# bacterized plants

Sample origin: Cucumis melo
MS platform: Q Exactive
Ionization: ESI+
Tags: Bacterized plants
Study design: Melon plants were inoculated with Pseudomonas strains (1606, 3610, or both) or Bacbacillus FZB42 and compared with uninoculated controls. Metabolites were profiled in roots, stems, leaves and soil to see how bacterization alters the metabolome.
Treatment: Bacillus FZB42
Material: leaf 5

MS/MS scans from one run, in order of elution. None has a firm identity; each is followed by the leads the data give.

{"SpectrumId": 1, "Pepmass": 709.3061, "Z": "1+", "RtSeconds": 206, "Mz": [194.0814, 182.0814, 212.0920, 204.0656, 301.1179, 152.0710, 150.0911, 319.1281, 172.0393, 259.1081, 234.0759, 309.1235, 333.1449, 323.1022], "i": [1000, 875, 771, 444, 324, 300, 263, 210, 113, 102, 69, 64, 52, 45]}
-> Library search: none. No formula scored well. Fragments with one fitting formula: 152.0710 C8H10NO2+, 150.0911 C9H12NO+.

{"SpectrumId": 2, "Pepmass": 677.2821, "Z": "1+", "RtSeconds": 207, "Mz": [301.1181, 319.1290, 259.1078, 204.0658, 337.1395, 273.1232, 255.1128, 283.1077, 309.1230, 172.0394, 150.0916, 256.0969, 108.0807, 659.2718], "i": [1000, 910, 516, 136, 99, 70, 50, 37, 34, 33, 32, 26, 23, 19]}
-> Best ion formula, uncertain: C35H41N4O10+. A better scan would help confirm this. Confidence 0.89.

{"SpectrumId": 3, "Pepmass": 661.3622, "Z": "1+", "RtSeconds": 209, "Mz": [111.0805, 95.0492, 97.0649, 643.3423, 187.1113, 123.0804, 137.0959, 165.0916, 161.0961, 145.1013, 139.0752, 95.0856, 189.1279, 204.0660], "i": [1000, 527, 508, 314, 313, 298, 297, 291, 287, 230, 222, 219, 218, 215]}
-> Fragments: 187.1113 C13H15O+, 111.0805 C7H11O+, 97.0649 C6H9O+, 95.0492 C6H7O+. Ion C36H53O11+, likely [M+H]+ of C36H52O11; structure open. Likely class: Steroids and steroid derivatives. Confidence 0.71.

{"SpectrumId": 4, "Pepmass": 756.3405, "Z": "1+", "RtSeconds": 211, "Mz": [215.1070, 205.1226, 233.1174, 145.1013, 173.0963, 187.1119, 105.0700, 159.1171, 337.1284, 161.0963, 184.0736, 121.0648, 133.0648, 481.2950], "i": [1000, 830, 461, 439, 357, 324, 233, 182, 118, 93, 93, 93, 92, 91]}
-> Best ion formula, uncertain: C36H54NO16+. Confidence 0.57.

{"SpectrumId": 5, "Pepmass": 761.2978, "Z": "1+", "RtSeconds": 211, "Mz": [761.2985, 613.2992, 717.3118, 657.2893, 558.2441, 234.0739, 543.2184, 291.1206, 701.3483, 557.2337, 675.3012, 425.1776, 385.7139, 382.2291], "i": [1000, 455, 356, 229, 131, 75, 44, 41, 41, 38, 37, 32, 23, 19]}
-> Ion C36H50NaO16+, likely [M+Na]+ of C36H50O16; structure open. Confidence 0.88.

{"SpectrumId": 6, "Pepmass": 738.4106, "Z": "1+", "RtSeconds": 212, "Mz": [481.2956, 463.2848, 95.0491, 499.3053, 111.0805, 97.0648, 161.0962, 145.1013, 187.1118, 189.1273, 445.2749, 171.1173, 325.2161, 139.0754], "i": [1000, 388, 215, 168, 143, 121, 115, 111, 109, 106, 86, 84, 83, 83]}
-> Likely Cucurbitacin B 2-O-beta-D-glucoside, CC(=O)OC(C)(C)C=CC(=O)C(C)(O)C1C(O)CC2(C)C3CC=C4C(CC(OC5OC(CO)C(O)C(O)C5O)C(=O)C4(C)C)C3(C)C(=O)CC12C or a close isomer (C38H56O13, [M+NH4]+). Likely class: Steroids and steroid derivatives. Confidence 0.72.
Possible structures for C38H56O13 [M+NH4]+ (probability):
- 0.72 Cucurbitacin B 2-O-beta-D-glucoside, CC(=O)OC(C)(C)C=CC(=O)C(C)(O)C1C(O)CC2(C)C3CC=C4C(CC(OC5OC(CO)C(O)C(O)C5O)C(=O)C4(C)C)C3(C)C(=O)CC12C
- 0.08 CC(=O)OC(C)(C)C=CC(=O)C(C)(O)C1C(OC2OC(CO)C(O)C(O)C2O)CC2(C)C3CC=C4C(CC(O)C(=O)C4(C)C)C3(C)C(=O)CC12C
- 0.20 other

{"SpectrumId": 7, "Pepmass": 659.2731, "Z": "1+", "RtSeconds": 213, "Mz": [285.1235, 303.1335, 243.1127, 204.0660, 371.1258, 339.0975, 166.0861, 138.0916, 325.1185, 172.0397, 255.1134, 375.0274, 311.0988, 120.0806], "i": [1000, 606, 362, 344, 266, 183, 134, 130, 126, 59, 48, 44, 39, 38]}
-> Peaks explained: 339.0975 C18H15N2O5+, 303.1335 C16H19N2O4+, 285.1235 C16H17N2O3+, 243.1127 C14H15N2O2+, 204.0660 C11H10NO3+, 166.0861 C9H12NO2+. Ion C35H39N4O9+, likely [M+H]+ of C35H38N4O9; structure open. Likely class: Tetrapyrroles and derivatives. Confidence 0.90.
Possible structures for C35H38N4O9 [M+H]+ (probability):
- 0.20 COC(=O)C1C(=O)c2c([nH]c(Cc3[nH]c(C=O)c(C)c3CCO)c2C)C1c1[nH]c(C=C2NC(=O)C(C3CO3)=C2C)c(C)c1CCC(=O)O (in silico)
- 0.80 other

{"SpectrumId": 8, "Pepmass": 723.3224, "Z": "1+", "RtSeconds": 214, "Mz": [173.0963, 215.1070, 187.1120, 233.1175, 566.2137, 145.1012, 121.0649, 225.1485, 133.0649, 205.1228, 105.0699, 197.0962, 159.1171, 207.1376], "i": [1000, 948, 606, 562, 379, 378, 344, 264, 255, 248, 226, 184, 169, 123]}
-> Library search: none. Formula candidates: C36H51O15+ 0.79. If right, neutral C36H50O15, [M+H]+. Fragments with one fitting formula: 145.1012 C11H13+, 121.0649 C8H9O+, 105.0699 C8H9+.

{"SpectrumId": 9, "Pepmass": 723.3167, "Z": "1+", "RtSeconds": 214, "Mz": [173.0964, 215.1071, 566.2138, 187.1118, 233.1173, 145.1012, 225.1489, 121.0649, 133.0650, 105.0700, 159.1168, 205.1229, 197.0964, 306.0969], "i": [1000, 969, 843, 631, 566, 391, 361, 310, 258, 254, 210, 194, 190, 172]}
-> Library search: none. Formula candidates: C43H47O10+ 0.72. If right, neutral C43H46O10, [M+H]+. Fragments with one fitting formula: 145.1012 C11H13+, 121.0649 C8H9O+, 105.0700 C8H9+.

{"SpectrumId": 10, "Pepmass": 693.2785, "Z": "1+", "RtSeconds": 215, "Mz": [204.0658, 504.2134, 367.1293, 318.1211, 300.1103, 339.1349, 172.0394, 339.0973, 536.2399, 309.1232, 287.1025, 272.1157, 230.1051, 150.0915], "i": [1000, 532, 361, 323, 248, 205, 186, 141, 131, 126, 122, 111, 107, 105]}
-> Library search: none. No formula scored well. Fragments with one fitting formula: 150.0915 C9H12NO+.

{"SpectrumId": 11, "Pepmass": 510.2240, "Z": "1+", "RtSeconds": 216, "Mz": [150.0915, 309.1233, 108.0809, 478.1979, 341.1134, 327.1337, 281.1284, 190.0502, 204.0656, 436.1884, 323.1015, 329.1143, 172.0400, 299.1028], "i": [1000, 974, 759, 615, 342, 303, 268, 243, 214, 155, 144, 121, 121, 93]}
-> Main product ions: 309.1233 C18H17N2O3+, 150.0915 C9H12NO+. Best ion formula, uncertain: C27H32N3O7+. Confidence 0.85.

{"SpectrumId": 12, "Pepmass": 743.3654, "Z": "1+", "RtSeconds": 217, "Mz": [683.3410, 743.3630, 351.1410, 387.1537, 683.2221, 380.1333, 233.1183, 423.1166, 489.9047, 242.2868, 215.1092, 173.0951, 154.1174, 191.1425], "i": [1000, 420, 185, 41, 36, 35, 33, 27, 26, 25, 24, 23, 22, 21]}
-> Tentatively Cucurbitacin B 2-O-beta-D-glucoside, CC(=O)OC(C)(C)C=CC(=O)C(C)(O)C1C(O)CC2(C)C3CC=C4C(CC(OC5OC(CO)C(O)C(O)C5O)C(=O)C4(C)C)C3(C)C(=O)CC12C or a related isomer (C38H56O13, [M+Na]+). Likely class: Steroids and steroid derivatives. Confidence 0.57.
Possible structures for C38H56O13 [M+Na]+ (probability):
- 0.57 Cucurbitacin B 2-O-beta-D-glucoside, CC(=O)OC(C)(C)C=CC(=O)C(C)(O)C1C(O)CC2(C)C3CC=C4C(CC(OC5OC(CO)C(O)C(O)C5O)C(=O)C4(C)C)C3(C)C(=O)CC12C
- 0.43 other

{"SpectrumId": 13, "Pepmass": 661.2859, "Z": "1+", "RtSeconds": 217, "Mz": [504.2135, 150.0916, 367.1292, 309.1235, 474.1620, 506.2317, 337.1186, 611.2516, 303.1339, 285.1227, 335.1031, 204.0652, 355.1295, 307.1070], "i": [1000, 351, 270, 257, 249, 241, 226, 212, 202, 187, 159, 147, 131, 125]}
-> Ion C35H41N4O9+, likely [M+H]+ of C35H40N4O9; structure open. A better scan would help confirm this. Confidence 0.78.
Possible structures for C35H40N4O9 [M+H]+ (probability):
- 0.15 CCc1c(Cc2[nH]c3c(c2C)C(=O)C(C(=O)OC)C3c2[nH]c(C=C3NC(=O)C(C(O)CO)=C3C)c(C)c2CCC(=O)O)[nH]c(C=O)c1C (in silico)
- 0.85 other

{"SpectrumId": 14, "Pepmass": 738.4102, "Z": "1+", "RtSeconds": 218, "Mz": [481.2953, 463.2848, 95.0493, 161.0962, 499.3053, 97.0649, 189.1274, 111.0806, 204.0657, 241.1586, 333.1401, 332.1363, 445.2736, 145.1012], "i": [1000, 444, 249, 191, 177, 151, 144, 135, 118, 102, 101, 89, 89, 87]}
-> Fragments: 499.3053 C30H43O6+, 481.2953 C30H41O5+, 189.1274 C13H17O+, 161.0962 C11H13O+, 97.0649 C6H9O+, 95.0493 C6H7O+. Likely Cucurbitacin B 2-O-beta-D-glucoside, CC(=O)OC(C)(C)C=CC(=O)C(C)(O)C1C(O)CC2(C)C3CC=C4C(CC(OC5OC(CO)C(O)C(O)C5O)C(=O)C4(C)C)C3(C)C(=O)CC12C or a close isomer (C38H56O13, [M+NH4]+). Likely class: Steroids and steroid derivatives. Confidence 0.72.
Possible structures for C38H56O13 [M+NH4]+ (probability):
- 0.72 Cucurbitacin B 2-O-beta-D-glucoside, CC(=O)OC(C)(C)C=CC(=O)C(C)(O)C1C(O)CC2(C)C3CC=C4C(CC(OC5OC(CO)C(O)C(O)C5O)C(=O)C4(C)C)C3(C)C(=O)CC12C
- 0.08 CC(=O)OC(C)(C)C=CC(=O)C(C)(O)C1C(OC2OC(CO)C(O)C(O)C2O)CC2(C)C3CC=C4C(CC(O)C(=O)C4(C)C)C3(C)C(=O)CC12C
- 0.20 other

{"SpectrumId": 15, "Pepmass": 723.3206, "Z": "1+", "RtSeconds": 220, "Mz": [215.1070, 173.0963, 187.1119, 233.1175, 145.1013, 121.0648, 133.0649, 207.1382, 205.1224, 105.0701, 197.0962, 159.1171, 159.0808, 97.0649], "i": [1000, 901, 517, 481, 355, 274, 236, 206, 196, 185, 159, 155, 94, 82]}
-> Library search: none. Formula candidates: C34H52NaO15+ 0.35. Fragments with one fitting formula: 145.1013 C11H13+, 121.0648 C8H9O+, 105.0701 C8H9+.

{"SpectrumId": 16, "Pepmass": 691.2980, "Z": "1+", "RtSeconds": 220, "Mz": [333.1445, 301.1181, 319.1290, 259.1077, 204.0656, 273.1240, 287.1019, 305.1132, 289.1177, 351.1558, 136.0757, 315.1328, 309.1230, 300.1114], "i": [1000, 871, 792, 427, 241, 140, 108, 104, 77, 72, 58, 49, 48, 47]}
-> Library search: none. Formula candidates: C36H43N4O10+ 0.12. Fragments with one fitting formula: 136.0757 C8H10NO+.

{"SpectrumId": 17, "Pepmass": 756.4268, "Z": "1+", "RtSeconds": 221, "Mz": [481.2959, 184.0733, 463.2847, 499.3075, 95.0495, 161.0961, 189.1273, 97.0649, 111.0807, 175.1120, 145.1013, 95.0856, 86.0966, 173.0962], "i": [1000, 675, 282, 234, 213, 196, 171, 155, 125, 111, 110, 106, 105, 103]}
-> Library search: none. Formula candidates: C49H58NO6+ 0.37. Fragments with one fitting formula: 111.0807 C7H11O+, 97.0649 C6H9O+, 95.0495 C6H7O+.

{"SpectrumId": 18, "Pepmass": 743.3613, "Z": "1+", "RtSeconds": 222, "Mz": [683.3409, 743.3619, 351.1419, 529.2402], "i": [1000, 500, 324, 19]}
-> Likely Cucurbitacin B 2-O-beta-D-glucoside, CC(=O)OC(C)(C)C=CC(=O)C(C)(O)C1C(O)CC2(C)C3CC=C4C(CC(OC5OC(CO)C(O)C(O)C5O)C(=O)C4(C)C)C3(C)C(=O)CC12C or a close isomer (C38H56O13, [M+Na]+). Likely class: Steroids and steroid derivatives. Confidence 0.87.
Possible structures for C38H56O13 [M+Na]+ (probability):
- 0.49 Cucurbitacin B 2-O-beta-D-glucoside, CC(=O)OC(C)(C)C=CC(=O)C(C)(O)C1C(O)CC2(C)C3CC=C4C(CC(OC5OC(CO)C(O)C(O)C5O)C(=O)C4(C)C)C3(C)C(=O)CC12C
- 0.05 CC(=O)OC(C)(C)C=CC(=O)C(C)(O)C1C(OC2OC(CO)C(O)C(O)C2O)CC2(C)C3CC=C4C(CC(O)C(=O)C4(C)C)C3(C)C(=O)CC12C
- 0.05 CC(=O)OC(C)(C)C=CC(=O)C(C)(O)C1C(O)CC2(C)C3CC=C4C(CC5OC6OC(CO)C(O)C(O)C6OC5(O)C4(C)C)C3(C)C(=O)CC12C
- 0.41 other

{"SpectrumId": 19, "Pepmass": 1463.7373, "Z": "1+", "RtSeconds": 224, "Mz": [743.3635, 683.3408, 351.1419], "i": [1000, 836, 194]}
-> Best ion formula, uncertain: C76H112NaO26+. Some main peaks are unassigned, so the spectrum may be mixed.

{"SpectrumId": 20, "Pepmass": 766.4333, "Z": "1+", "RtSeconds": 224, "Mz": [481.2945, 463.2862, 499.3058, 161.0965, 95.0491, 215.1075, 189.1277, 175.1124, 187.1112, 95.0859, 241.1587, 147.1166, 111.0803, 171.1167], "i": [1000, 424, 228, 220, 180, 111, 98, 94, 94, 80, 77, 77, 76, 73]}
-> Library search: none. No formula scored well. Fragments with one fitting formula: 147.1166 C11H15+, 95.0859 C7H11+, 95.0491 C6H7O+.

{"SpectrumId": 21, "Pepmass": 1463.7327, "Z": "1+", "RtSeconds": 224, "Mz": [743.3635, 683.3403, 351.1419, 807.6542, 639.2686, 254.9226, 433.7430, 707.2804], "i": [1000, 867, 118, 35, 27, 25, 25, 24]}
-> Best ion formula, uncertain: C76H112NaO26+. Some main peaks are unassigned, so the spectrum may be mixed.

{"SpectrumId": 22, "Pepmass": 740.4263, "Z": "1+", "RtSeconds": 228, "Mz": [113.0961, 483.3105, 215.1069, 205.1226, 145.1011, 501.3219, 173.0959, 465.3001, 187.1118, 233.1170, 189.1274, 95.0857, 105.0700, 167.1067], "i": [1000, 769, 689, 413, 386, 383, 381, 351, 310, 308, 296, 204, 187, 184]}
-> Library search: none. No formula scored well. Fragments with one fitting formula: 145.1011 C11H13+, 113.0961 C7H13O+, 95.0857 C7H11+.

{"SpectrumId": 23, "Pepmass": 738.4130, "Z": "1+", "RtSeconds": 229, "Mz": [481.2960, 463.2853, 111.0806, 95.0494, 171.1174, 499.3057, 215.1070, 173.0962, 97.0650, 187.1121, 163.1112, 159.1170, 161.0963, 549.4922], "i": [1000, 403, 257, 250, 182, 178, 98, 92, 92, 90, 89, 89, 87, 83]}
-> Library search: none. No formula scored well. Fragments with one fitting formula: 171.1174 C13H15+, 111.0806 C7H11O+, 95.0494 C6H7O+.

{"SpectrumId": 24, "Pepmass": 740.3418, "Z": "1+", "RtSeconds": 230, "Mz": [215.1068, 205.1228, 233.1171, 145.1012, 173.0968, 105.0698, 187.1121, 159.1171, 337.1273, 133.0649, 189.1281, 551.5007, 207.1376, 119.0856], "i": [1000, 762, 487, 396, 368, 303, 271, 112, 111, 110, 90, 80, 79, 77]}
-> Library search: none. No formula scored well. Fragments with one fitting formula: 159.1171 C12H15+, 145.1012 C11H13+, 105.0698 C8H9+.

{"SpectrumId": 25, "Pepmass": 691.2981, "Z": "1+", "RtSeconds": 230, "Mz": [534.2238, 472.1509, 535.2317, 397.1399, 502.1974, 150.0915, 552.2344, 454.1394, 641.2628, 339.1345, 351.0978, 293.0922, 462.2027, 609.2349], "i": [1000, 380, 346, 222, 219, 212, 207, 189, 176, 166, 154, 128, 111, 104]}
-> Best ion formula, uncertain: C36H43N4O10+. Confidence 0.59.

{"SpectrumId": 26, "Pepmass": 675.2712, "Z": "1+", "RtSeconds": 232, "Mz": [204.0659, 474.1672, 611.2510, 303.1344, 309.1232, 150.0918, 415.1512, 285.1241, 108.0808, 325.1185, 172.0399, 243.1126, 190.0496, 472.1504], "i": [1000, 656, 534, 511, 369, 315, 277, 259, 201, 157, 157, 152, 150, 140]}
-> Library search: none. Formula candidates: C40H39N2O8+ 0.56. If right, neutral C40H38N2O8, [M+H]+. Fragments with one fitting formula: 150.0918 C9H12NO+, 108.0808 C7H10N+.

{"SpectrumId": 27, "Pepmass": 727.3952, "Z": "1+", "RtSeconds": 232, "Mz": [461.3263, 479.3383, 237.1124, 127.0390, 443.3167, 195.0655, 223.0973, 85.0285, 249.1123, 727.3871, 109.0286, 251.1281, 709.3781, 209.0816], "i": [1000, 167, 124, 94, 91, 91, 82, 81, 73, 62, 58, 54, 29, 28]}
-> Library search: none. No formula scored well. Fragments with one fitting formula: 127.0390 C6H7O3+, 109.0286 C6H5O2+, 85.0285 C4H5O2+.

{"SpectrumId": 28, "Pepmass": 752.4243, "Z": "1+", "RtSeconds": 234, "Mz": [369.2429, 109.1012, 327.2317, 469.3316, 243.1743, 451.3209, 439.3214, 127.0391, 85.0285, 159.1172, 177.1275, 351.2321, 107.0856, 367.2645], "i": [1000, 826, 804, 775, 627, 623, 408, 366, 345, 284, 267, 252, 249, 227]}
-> Ion C39H62NO13+, likely [M+NH4]+ of C39H58O13; structure open. A better scan would help confirm this. Confidence 0.74.

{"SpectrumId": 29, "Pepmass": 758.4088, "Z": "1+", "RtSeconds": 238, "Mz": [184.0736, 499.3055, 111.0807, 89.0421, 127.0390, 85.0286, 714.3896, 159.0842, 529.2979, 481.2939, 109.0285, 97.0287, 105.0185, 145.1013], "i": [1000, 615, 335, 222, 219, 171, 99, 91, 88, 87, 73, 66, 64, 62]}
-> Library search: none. No formula scored well. Fragments with one fitting formula: 127.0390 C6H7O3+, 111.0807 C7H11O+, 85.0286 C4H5O2+.
